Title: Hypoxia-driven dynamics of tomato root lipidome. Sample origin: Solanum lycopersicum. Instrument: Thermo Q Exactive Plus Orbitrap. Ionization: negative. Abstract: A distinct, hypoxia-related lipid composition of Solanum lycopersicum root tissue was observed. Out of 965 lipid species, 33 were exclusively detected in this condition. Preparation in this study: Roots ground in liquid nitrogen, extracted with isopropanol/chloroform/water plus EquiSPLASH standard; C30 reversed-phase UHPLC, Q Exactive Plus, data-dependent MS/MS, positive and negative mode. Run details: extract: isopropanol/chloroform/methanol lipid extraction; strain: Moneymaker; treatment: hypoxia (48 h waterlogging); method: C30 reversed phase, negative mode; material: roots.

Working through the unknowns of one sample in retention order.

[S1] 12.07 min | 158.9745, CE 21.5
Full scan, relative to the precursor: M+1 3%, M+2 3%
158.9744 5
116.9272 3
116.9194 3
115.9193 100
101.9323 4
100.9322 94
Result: Reads as inorganic or metal-containing ion. Estimated probability 0.80.

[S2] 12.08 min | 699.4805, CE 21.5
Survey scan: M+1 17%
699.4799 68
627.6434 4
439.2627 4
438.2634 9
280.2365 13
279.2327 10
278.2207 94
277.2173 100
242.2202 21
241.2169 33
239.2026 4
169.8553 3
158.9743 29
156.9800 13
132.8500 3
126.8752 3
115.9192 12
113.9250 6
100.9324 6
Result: Ion formula C38H69NO8P-; adduct and structure open. The selected precursor is its M+1 isotope peak.

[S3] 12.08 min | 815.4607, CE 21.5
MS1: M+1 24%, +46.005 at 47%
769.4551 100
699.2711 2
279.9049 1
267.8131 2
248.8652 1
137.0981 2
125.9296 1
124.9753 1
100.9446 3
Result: Tentative composition C45H67O13-. A better scan would help confirm this. Estimated probability 0.83.
Peaks: 769.4551 = C44H65O11- (loss of CH2O2)

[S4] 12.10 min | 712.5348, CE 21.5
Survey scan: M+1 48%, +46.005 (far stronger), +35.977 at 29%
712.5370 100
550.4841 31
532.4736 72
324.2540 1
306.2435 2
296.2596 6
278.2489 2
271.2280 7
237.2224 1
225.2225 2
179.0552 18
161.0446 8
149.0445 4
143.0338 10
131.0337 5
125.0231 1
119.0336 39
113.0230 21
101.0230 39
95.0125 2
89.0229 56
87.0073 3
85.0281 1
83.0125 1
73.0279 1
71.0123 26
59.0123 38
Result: Ion formula C40H74NO9-; adduct and structure open.

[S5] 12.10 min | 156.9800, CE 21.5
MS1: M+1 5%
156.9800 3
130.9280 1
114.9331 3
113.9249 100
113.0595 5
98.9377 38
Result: Reads as inorganic or metal-containing ion. Estimated probability 0.80.

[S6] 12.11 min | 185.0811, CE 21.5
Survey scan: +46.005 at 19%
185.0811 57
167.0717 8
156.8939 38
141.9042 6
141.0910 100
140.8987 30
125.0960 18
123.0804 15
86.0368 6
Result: Neutral losses: CO2 to 141.0910. No confident formula. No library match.

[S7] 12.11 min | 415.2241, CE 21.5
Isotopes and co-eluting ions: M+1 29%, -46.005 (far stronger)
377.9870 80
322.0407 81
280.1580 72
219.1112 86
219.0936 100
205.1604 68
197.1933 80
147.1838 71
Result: Tentative composition C23H31N2O5-. Estimated probability 0.74.
Peaks: 205.1604 = C14H21O-; 219.0936 = C15H11N2-; 280.1580 = C18H20N2O-•

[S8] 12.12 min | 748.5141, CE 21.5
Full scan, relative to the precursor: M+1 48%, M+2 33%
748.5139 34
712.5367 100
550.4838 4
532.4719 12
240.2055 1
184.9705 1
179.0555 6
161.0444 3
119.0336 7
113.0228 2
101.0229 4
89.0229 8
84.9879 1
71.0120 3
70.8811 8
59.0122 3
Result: Probably HexCer 34:2;O3, C40H75NO9, as [M+Cl]-. A better scan would help confirm this. Estimated probability 0.82.
Peaks: 179.0555 = C6H11O6-; 532.4719 = C34H62NO3-; 550.4838 = C34H64NO4-; 712.5367 = C40H74NO9- (loss of HCl); 748.5139 = C40H75ClNO9- (precursor)

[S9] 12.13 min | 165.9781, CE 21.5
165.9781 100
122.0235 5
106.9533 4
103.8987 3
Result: Reads as inorganic or metal-containing ion. A better scan would help confirm this. Estimated probability 0.78.

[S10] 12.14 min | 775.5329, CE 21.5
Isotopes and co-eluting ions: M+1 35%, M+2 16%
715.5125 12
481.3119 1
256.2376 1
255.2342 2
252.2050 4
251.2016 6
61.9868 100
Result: Ion formula C41H77NO10P-; adduct and structure open. The selected precursor is its M+1 isotope peak.

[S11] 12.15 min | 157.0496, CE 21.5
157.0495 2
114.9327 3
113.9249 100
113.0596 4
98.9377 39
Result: Reads as inorganic or metal-containing ion. Estimated probability 0.80. The spectrum may be mixed.

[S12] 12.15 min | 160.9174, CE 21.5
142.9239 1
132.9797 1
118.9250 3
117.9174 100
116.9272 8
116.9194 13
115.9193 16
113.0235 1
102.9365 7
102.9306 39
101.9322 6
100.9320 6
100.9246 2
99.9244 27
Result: Reads as inorganic or metal-containing ion. Estimated probability 0.80. The spectrum may be mixed.

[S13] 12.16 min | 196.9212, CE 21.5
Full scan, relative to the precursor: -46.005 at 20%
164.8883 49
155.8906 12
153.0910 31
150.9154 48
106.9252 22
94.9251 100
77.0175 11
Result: Reads as inorganic or metal-containing ion. Estimated probability 0.80.

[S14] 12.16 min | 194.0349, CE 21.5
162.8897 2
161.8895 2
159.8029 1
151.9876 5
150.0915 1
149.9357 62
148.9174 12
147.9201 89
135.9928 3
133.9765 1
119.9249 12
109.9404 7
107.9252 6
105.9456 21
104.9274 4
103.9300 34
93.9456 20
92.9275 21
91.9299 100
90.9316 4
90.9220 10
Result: Reads as inorganic or metal-containing ion. Estimated probability 0.80. The spectrum may be mixed.

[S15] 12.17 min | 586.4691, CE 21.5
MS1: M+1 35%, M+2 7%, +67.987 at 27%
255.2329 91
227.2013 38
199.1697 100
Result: Tentative composition C33H64NO7-. Estimated probability 0.78.
Peaks: 199.1697 = C12H23O2-; 227.2013 = C14H27O2-; 255.2329 = C16H31O2-

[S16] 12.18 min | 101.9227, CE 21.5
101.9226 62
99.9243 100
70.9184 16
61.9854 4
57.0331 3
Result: Reads as inorganic or metal-containing ion. Estimated probability 0.65. The spectrum may be mixed.
